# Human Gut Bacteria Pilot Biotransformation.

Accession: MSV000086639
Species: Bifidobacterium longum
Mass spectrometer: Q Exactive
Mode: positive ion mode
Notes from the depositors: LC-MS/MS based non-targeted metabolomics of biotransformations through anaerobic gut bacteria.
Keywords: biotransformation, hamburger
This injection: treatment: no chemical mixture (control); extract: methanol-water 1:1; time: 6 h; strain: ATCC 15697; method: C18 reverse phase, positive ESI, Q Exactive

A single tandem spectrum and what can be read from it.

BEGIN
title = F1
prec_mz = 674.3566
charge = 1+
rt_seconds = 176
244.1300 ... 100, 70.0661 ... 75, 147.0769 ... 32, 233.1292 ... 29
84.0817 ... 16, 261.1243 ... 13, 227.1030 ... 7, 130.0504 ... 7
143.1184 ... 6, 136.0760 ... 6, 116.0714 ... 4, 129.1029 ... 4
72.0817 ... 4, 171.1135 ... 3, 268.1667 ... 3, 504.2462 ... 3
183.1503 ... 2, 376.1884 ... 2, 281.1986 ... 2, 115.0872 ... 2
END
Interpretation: Ion formula probably C32H48N7O9+. A better scan would help confirm this.
Peak formulas, by exact mass: 261.1243 C14H17N2O3+; 244.1300 C10H18N3O4+; 233.1292 C13H17N2O2+; 227.1030 C10H15N2O4+; 147.0769 C5H11N2O3+; 143.1184 C7H15N2O+; 136.0760 C8H10NO+; 130.0504 C5H8NO3+; 129.1029 C6H13N2O+; 116.0714 C5H10NO2+; 84.0817 C5H10N+; 70.0661 C4H8N+
